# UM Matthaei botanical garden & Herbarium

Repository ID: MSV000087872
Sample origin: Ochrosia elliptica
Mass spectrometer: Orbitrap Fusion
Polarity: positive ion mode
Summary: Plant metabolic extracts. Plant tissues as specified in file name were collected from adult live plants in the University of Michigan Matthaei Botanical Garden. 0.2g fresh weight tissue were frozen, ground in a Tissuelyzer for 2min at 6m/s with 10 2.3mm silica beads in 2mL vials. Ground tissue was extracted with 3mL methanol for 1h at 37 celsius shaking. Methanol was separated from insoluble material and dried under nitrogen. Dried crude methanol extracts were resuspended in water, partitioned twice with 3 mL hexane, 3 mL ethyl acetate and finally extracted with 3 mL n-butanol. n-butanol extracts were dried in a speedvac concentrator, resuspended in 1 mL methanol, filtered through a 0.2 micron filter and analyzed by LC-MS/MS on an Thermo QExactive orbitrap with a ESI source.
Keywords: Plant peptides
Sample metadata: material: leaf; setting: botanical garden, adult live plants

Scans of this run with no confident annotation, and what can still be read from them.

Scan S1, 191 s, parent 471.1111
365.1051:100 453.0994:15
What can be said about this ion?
Best ion formula, uncertain: C18H24NaO13+. A better scan would help confirm this.

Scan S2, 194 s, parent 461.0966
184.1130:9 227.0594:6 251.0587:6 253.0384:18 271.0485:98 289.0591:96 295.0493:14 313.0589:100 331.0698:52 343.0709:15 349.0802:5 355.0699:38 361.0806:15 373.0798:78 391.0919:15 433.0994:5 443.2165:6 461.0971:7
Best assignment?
Likely metal adduct ion.

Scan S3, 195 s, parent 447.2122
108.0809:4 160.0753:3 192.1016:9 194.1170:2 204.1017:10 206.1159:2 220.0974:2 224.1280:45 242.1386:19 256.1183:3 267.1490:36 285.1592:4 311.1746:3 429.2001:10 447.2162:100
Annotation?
Candidate ion formulas, none certain: C23H31N2O7+ 0.85. If right, neutral C23H30N2O7, [M+H]+. Under C23H31N2O7+: peaks explained: 311.1746 C19H23N2O2+, 285.1592 C17H21N2O2+, 267.1490 C17H19N2O+, 256.1183 C12H18NO5+, 242.1386 C12H20NO4+, 224.1280 C12H18NO3+, 220.0974 C12H14NO3+, 204.1017 C12H14NO2+, 194.1170 C11H16NO2+, 192.1016 C11H14NO2+, 160.0753 C10H10NO+, 108.0809 C7H10N+. Precursor loses C6H12O6 to 267.1490.

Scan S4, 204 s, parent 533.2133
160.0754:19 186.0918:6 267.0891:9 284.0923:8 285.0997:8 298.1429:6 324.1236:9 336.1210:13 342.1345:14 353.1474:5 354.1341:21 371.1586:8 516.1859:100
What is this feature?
Candidate ion formulas, none certain: C26H33N2O10+ 0.54; C21H38N2NaO10S+ 0.24; C27H37N2O5S2+ 0.13. If right, neutral C26H29NO10, [M+NH4]+. Under C26H33N2O10+: assigned ions: 516.1859 C26H30NO10+, 354.1341 C20H20NO5+, 342.1345 C19H20NO5+, 324.1236 C19H18NO4+, 298.1429 C18H20NO3+, 284.0923 C16H14NO4+, 186.0918 C12H12NO+, 160.0754 C10H10NO+. Precursor loses NH3 to 516.1859.

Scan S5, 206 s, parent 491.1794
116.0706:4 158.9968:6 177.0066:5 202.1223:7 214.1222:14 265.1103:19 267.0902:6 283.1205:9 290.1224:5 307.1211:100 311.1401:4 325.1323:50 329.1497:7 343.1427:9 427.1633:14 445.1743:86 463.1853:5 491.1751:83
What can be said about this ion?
Candidate ion formulas, none certain: C27H27N2O7+ 0.20. Precursor loses CH2O2 to 445.1743, CH2O2 + H2O to 427.1633.

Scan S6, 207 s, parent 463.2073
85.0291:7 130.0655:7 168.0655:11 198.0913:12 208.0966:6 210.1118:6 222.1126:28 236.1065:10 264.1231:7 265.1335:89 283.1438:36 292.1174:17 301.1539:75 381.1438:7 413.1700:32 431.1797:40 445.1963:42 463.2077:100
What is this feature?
Best ion formula, uncertain: C23H31N2O8+.
Peaks: m/z 85.0291 C4H5O2+ | m/z 130.0655 C9H8N+ | m/z 168.0655 C8H10NO3+ | m/z 198.0913 C13H12NO+ | m/z 208.0966 C11H14NO3+ | m/z 210.1118 C11H16NO3+ | m/z 222.1126 C12H16NO3+ | m/z 236.1065 C16H14NO+ | m/z 264.1231 C14H18NO4+ | m/z 265.1335 C17H17N2O+ | m/z 283.1438 C17H19N2O2+ | m/z 292.1174 C15H18NO5+ | m/z 301.1539 C17H21N2O3+ | m/z 381.1438 C21H21N2O5+ (C2H10O3 lost) | m/z 413.1700 C22H25N2O6+ (CH6O2 lost) | m/z 431.1797 C22H27N2O7+ (CH4O lost) | m/z 445.1963 C23H29N2O7+ (H2O lost) | m/z 463.2077 C23H31N2O8+ (precursor)

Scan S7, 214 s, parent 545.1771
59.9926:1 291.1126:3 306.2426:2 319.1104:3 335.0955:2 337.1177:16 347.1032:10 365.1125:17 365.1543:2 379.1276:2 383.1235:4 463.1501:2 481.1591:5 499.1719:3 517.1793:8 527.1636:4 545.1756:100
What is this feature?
Precursor loses CH2O2 to 499.1719, C6H10O5 to 383.1235, C6H12O6 to 365.1125.

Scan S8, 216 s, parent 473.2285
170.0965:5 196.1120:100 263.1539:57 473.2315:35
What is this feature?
Candidate ion formulas, none certain: C25H33N2O7+ 0.72. Under C25H33N2O7+: peaks explained: 263.1539 C18H19N2+, 196.1120 C14H14N+, 170.0965 C12H12N+.

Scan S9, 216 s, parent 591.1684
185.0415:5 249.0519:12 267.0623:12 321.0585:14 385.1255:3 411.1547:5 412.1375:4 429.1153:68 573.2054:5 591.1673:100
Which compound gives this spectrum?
[M+Na]+ of C26H32O14; a weak lead is O=C(OCc1ccccc1)c1c(OC2OC(CO)C(O)C(O)C2O)cccc1OC1OC(CO)C(O)C(O)C1O or something close to it. Likely class: Organooxygen compounds.
Peaks: m/z 185.0415 C6H10NaO5+ | m/z 249.0519 C14H10NaO3+ | m/z 267.0623 C14H12NaO4+ | m/z 321.0585 C13H14NaO8+ | m/z 385.1255 C19H22NaO7+ | m/z 429.1153 C20H22NaO9+ | m/z 591.1673 C26H32NaO14+ (precursor)
Ranked candidates for C26H32O14 [M+Na]+: 0.23 O=C(OCc1ccccc1)c1c(OC2OC(CO)C(O)C(O)C2O)cccc1OC1OC(CO)C(O)C(O)C1O | 0.11 O=C(OCc1ccccc1)c1cccc(OC2OC(CO)C(O)C(O)C2O)c1OC1OC(CO)C(O)C(O)C1O | 0.66 none of these

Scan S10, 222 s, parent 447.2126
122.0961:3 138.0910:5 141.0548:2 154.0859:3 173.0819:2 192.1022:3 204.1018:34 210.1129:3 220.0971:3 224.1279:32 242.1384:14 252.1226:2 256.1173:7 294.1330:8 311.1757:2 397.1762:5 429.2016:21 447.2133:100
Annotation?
C23H31N2O7+; most likely C23H30N2O7 as [M+H]+. No structure assigned.
Peaks: m/z 122.0961 C8H12N+ | m/z 138.0910 C8H12NO+ | m/z 141.0548 C7H9O3+ | m/z 154.0859 C8H12NO2+ | m/z 173.0819 C8H13O4+ | m/z 192.1022 C11H14NO2+ | m/z 204.1018 C12H14NO2+ | m/z 210.1129 C11H16NO3+ | m/z 220.0971 C12H14NO3+ | m/z 224.1279 C12H18NO3+ | m/z 242.1384 C12H20NO4+ | m/z 252.1226 C13H18NO4+ | m/z 256.1173 C12H18NO5+ | m/z 294.1330 C15H20NO5+ | m/z 311.1757 C19H23N2O2+ | m/z 397.1762 C22H25N2O5+ (CH6O2 lost) | m/z 429.2016 C23H29N2O6+ (H2O lost) | m/z 447.2133 C23H31N2O7+ (precursor)

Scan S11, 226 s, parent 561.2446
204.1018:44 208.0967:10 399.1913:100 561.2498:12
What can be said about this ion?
Best ion formula, uncertain: C28H37N2O10+.
Peaks: m/z 204.1018 C12H14NO2+ | m/z 208.0967 C11H14NO3+ | m/z 399.1913 C22H27N2O5+ | m/z 561.2498 C28H37N2O10+ (precursor)

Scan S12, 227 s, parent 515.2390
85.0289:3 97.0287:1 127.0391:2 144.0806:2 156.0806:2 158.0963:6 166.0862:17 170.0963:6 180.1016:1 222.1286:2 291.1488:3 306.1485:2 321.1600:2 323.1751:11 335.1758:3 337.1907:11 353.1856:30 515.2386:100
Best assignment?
[M+H]+ of C27H34N2O8; a weak lead is CC=C1CN2C3CC1C(COC1OC(CO)C(O)C(O)C1O)(C(=O)OC)C2Cc1c3[nH]c2ccccc12 or something close to it.
Peaks: m/z 85.0289 C4H5O2+ | m/z 97.0287 C5H5O2+ | m/z 127.0391 C6H7O3+ | m/z 144.0806 C10H10N+ | m/z 156.0806 C11H10N+ | m/z 158.0963 C11H12N+ | m/z 166.0862 C9H12NO2+ | m/z 170.0963 C12H12N+ | m/z 180.1016 C10H14NO2+ | m/z 222.1286 C16H16N+ | m/z 291.1488 C19H19N2O+ | m/z 306.1485 C20H20NO2+ | m/z 321.1600 C20H21N2O2+ | m/z 323.1751 C20H23N2O2+ | m/z 335.1758 C21H23N2O2+ | m/z 337.1907 C21H25N2O2+ | m/z 353.1856 C21H25N2O3+ | m/z 515.2386 C27H35N2O8+ (precursor)
Ranked candidates for C27H34N2O8 [M+H]+: 0.55 CC=C1CN2C3CC1C(COC1OC(CO)C(O)C(O)C1O)(C(=O)OC)C2Cc1c3[nH]c2ccccc12 | 0.45 none of these

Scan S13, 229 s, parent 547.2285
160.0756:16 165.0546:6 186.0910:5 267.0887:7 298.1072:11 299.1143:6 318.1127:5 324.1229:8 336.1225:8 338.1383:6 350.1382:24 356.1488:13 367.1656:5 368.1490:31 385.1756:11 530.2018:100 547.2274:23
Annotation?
[M+H]+ of C27H34N2O10; a weak lead is C=CC1C(OC2OC(CO)C(O)C(O)C2O)OC=C(C(=O)OC)C1CC1NCCc2c1[nH]c1ccc(O)cc21 or something close to it.
Peaks: m/z 160.0756 C10H10NO+ | m/z 165.0546 C9H9O3+ | m/z 186.0910 C12H12NO+ | m/z 298.1072 C17H16NO4+ | m/z 299.1143 C14H19O7+ | m/z 324.1229 C19H18NO4+ | m/z 336.1225 C20H18NO4+ | m/z 338.1383 C20H20NO4+ | m/z 350.1382 C21H20NO4+ | m/z 356.1488 C20H22NO5+ | m/z 367.1656 C21H23N2O4+ | m/z 368.1490 C21H22NO5+ | m/z 385.1756 C21H25N2O5+ | m/z 530.2018 C27H32NO10+ (NH3 lost) | m/z 547.2274 C27H35N2O10+ (precursor)
Ranked candidates for C27H34N2O10 [M+H]+: 0.20 C=CC1C(OC2OC(CO)C(O)C(O)C2O)OC=C(C(=O)OC)C1CC1NCCc2c1[nH]c1ccc(O)cc21 | 0.03 C=CC1C(OC2OC(CO)C(O)C(O)C2O)OC=C(C(=O)OC)C1CC1NCCc2c1[nH]c1c(O)cccc21 (in silico) | 0.77 none of these

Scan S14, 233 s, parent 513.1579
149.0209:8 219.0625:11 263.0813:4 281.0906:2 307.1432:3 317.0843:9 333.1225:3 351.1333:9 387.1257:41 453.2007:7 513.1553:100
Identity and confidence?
[M+Na]+ of C21H30O13; a weak lead is 6'-O-beta-D-Apiofuranosylsweroside, C=CC1C(OC2OC(COC3OCC(O)(CO)C3O)C(O)C(O)C2O)OC=C2C(=O)OCCC21 or something close to it. Likely class: Organooxygen compounds.
Peaks: m/z 149.0209 C6H6NaO3+ | m/z 219.0625 C10H12NaO4+ | m/z 317.0843 C11H18NaO9+ | m/z 387.1257 C15H24NaO10+ | m/z 513.1553 C21H30NaO13+ (precursor)
Ranked candidates for C21H30O13 [M+Na]+: 0.25 6'-O-beta-D-Apiofuranosylsweroside, C=CC1C(OC2OC(COC3OCC(O)(CO)C3O)C(O)C(O)C2O)OC=C2C(=O)OCCC21 | 0.75 none of these

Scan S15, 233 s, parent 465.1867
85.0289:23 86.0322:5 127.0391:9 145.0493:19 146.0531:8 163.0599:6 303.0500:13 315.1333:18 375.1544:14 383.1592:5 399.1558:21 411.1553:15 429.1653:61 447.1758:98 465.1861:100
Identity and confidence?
Candidate ion formulas, none certain: C22H29N2O9+ 0.89. If right, neutral C22H28N2O9, [M+H]+. Under C22H29N2O9+: fragments: 447.1758 C22H27N2O8+, 429.1653 C22H25N2O7+, 411.1553 C22H23N2O6+, 399.1558 C21H23N2O6+, 383.1592 C21H23N2O5+, 375.1544 C19H23N2O6+, 315.1333 C17H19N2O4+, 303.0500 C15H11O7+, 163.0599 C6H11O5+, 145.0493 C6H9O4+, 127.0391 C6H7O3+, 85.0289 C4H5O2+. Precursor loses H2O to 447.1758, 2 H2O to 429.1653, 3 H2O to 411.1553.

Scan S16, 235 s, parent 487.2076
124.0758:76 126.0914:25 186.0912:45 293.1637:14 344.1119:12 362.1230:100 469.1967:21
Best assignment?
Best ion formula, uncertain: C25H31N2O8+.
Peaks: m/z 124.0758 C7H10NO+ | m/z 126.0914 C7H12NO+ | m/z 186.0912 C12H12NO+ | m/z 293.1637 C19H21N2O+ | m/z 344.1119 C18H18NO6+ | m/z 362.1230 C18H20NO7+ | m/z 469.1967 C25H29N2O7+ (H2O lost)

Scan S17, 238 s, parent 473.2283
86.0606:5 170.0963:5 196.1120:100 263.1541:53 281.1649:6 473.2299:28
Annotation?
Candidate ion formulas, none certain: C25H33N2O7+ 0.80. If right, neutral C25H32N2O7, [M+H]+. Under C25H33N2O7+: fragment formulas: 281.1649 C18H21N2O+, 263.1541 C18H19N2+, 196.1120 C14H14N+, 170.0963 C12H12N+, 86.0606 C4H8NO+.

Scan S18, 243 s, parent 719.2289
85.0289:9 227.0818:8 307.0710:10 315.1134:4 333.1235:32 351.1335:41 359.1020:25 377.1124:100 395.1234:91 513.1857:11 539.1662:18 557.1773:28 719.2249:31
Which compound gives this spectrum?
Best ion formula, uncertain: C33H39N2O16+.
Peaks: m/z 85.0289 C4H5O2+ | m/z 227.0818 C13H11N2O2+ | m/z 307.0710 C17H11N2O4+ | m/z 315.1134 C20H15N2O2+ | m/z 333.1235 C20H17N2O3+ | m/z 351.1335 C20H19N2O4+ | m/z 359.1020 C21H15N2O4+ | m/z 377.1124 C21H17N2O5+ | m/z 395.1234 C21H19N2O6+ | m/z 513.1857 C26H29N2O9+ | m/z 539.1662 C27H27N2O10+ | m/z 557.1773 C27H29N2O11+ | m/z 719.2249 C33H39N2O16+ (precursor)

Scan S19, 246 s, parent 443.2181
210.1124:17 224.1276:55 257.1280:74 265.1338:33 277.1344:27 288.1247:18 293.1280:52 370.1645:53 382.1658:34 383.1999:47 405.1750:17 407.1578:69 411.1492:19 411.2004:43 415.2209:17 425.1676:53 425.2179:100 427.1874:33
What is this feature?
No annotation.

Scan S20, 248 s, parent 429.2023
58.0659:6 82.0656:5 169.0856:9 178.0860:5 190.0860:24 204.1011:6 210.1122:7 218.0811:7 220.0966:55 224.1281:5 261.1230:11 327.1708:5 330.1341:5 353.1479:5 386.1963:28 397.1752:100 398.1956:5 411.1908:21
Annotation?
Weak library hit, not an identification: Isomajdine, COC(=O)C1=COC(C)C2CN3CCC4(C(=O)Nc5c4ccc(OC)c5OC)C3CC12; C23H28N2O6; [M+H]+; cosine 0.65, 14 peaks. Candidate ion formulas, none certain: C23H29N2O6+ 0.88. If right, neutral C23H28N2O6, [M+H]+. Under C23H29N2O6+: fragment formulas: 411.1908 C23H27N2O5+, 397.1752 C22H25N2O5+, 386.1963 C22H28NO5+, 330.1341 C18H20NO5+, 327.1708 C19H23N2O3+, 261.1230 C14H17N2O3+, 224.1281 C12H18NO3+, 220.0966 C12H14NO3+, 218.0811 C12H12NO3+, 210.1122 C11H16NO3+, 204.1011 C12H14NO2+, 190.0860 C11H12NO2+, 178.0860 C10H12NO2+, 169.0856 C9H13O3+, 82.0656 C5H8N+, 58.0659 C3H8N+. Precursor loses H2O to 411.1908, CH4O to 397.1752, HNCO to 386.1963.

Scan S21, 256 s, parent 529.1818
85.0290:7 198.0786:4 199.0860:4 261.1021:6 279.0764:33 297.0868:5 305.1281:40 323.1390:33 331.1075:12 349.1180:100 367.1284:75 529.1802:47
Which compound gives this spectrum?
C26H29N2O10+; most likely C26H28N2O10 as [M+H]+. No structure assigned.
Peaks: m/z 85.0290 C4H5O2+ | m/z 199.0860 C12H11N2O+ | m/z 261.1021 C17H13N2O+ | m/z 279.0764 C16H11N2O3+ | m/z 297.0868 C16H13N2O4+ | m/z 305.1281 C19H17N2O2+ | m/z 323.1390 C19H19N2O3+ | m/z 331.1075 C20H15N2O3+ | m/z 349.1180 C20H17N2O4+ | m/z 367.1284 C20H19N2O5+ | m/z 529.1802 C26H29N2O10+ (precursor)

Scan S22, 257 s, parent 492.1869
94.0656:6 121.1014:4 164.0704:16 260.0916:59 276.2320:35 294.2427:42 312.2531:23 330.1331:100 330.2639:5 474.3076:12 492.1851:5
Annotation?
[M+H]+ of C24H29NO10; a weak lead is Demethylisoalangiside, C=CC1C(OC2OC(CO)C(O)C(O)C2O)OC=C2C(=O)N3CCc4cc(O)c(O)cc4C3CC21 or something close to it.
Peaks: m/z 94.0656 C6H8N+ | m/z 121.1014 C9H13+ | m/z 164.0704 C9H10NO2+ | m/z 260.0916 C14H14NO4+ | m/z 330.1331 C18H20NO5+ | m/z 492.1851 C24H30NO10+ (precursor)
Ranked candidates for C24H29NO10 [M+H]+: 0.41 Demethylisoalangiside, C=CC1C(OC2OC(CO)C(O)C(O)C2O)OC=C2C(=O)N3CCc4cc(O)c(O)cc4C3CC21 | 0.59 none of these

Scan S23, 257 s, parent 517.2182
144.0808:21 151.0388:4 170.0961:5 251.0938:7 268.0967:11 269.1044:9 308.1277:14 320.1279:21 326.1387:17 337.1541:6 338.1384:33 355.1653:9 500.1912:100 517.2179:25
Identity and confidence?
[M+H]+ of C26H32N2O9; probably Strictosidinic acid, C=CC1C(OC2OC(CO)C(O)C(O)C2O)OC=C(C(=O)O)C1CC1NCCc2c1[nH]c1ccccc21 or a near isomer.
Peaks: m/z 144.0808 C10H10N+ | m/z 151.0388 C8H7O3+ | m/z 170.0961 C12H12N+ | m/z 268.0967 C16H14NO3+ | m/z 308.1277 C19H18NO3+ | m/z 320.1279 C20H18NO3+ | m/z 326.1387 C19H20NO4+ | m/z 337.1541 C20H21N2O3+ | m/z 338.1384 C20H20NO4+ | m/z 355.1653 C20H23N2O4+ | m/z 500.1912 C26H30NO9+ (NH3 lost) | m/z 517.2179 C26H33N2O9+ (precursor)
Ranked candidates for C26H32N2O9 [M+H]+: 0.86 Strictosidinic acid, C=CC1C(OC2OC(CO)C(O)C(O)C2O)OC=C(C(=O)O)C1CC1NCCc2c1[nH]c1ccccc21 | 0.14 none of these

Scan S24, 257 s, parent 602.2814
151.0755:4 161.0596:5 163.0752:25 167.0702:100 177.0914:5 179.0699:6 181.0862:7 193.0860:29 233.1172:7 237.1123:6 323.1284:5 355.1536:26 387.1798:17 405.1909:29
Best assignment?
[M+NH4]+ of C28H40O13; a weak lead is COc1cc(CC(CO)C(COC2OC(CO)C(O)C(O)C2O)Cc2cc(OC)c(O)c(OC)c2)cc(OC)c1O or something close to it.
Peaks: m/z 151.0755 C9H11O2+ | m/z 161.0596 C10H9O2+ | m/z 163.0752 C10H11O2+ | m/z 167.0702 C9H11O3+ | m/z 177.0914 C11H13O2+ | m/z 179.0699 C10H11O3+ | m/z 181.0862 C10H13O3+ | m/z 193.0860 C11H13O3+ | m/z 233.1172 C14H17O3+ | m/z 237.1123 C13H17O4+ | m/z 323.1284 C20H19O4+ | m/z 405.1909 C22H29O7+
Ranked candidates for C28H40O13 [M+NH4]+: 0.23 COc1cc(CC(CO)C(COC2OC(CO)C(O)C(O)C2O)Cc2cc(OC)c(O)c(OC)c2)cc(OC)c1O | 0.04 COCC(Cc1cc(OC)c(O)c(OC)c1)C(COC1OC(CO)C(O)C(O)C1O)Cc1cc(O)c(O)c(OC)c1 | 0.03 COc1cc(CC(CO)C(CO)Cc2cc(OC)c(OC3OC(CO)C(O)C(O)C3O)c(OC)c2)cc(OC)c1O | 0.70 none of these

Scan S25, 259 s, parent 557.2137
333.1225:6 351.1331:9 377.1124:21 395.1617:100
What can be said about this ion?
Best ion formula, uncertain: C25H37N2O10S+. This ion alone may not settle the call.
Peaks: m/z 333.1225 C11H25O9S+ | m/z 395.1617 C22H23N2O5+
